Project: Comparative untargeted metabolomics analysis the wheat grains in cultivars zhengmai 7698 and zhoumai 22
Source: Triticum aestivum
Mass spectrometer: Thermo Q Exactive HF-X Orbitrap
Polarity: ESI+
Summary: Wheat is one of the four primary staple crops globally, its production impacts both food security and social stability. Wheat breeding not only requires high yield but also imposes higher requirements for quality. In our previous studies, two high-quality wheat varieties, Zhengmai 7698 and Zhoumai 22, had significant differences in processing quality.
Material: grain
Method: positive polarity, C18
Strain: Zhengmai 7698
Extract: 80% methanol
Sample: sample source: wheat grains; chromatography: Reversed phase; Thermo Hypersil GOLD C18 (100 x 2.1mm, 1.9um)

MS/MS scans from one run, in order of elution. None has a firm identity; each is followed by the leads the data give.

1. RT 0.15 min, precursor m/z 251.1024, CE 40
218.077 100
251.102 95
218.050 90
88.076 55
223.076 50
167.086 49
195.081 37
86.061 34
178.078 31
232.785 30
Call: Ion formula probably C12H15N2O4+. Another ion of the same compound would help confirm this. Some main peaks are unassigned, so the spectrum may be mixed. The spectrum may be mixed.

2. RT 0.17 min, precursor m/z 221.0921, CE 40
58.066 100 C3H8N+
221.095 16 C11H13N2O3+ precursor
216.049 13
111.081 11 C7H11O+
121.065 9 C8H9O+
193.159 9
153.091 8 C9H13O2+
148.075 8 C9H10NO+
216.075 7
175.149 6
Call: C11H13N2O3+; most likely C11H12N2O3 as [M+H]+. No structure assigned. The spectrum may be mixed.

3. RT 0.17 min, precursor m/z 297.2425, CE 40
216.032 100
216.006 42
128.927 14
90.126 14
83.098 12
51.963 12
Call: Ion formula probably C18H33O3+. A better scan would help confirm this. Some main peaks are unassigned, so the spectrum may be mixed. The spectrum may be mixed.

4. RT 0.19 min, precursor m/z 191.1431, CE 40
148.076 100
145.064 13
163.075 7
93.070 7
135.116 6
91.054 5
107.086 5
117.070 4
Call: Ion formula probably C13H19O+. Another ion of the same compound would help confirm this. The spectrum may be mixed.

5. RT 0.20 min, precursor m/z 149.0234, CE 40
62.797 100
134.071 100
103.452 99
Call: Ion formula C8H5O3+; adduct and structure open. May be an in-source fragment. Some main peaks are unassigned, so the spectrum may be mixed.

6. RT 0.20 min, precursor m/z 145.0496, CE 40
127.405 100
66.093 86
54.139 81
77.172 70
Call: Ion formula C6H9O4+; adduct and structure open. A better scan would help confirm this. Some main peaks are unassigned, so the spectrum may be mixed.

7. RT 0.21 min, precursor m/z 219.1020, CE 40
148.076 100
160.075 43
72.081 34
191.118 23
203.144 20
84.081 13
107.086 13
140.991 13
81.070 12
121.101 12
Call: Fragments with one fitting formula: 107.086 C8H11+, 84.081 C5H10N+, 81.070 C6H9+, 72.081 C4H10N+. The spectrum may be mixed.

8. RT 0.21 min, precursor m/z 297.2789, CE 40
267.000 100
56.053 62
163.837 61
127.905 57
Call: Ion formula probably C19H37O2+. Some main peaks are unassigned, so the spectrum may be mixed. The spectrum may be mixed.
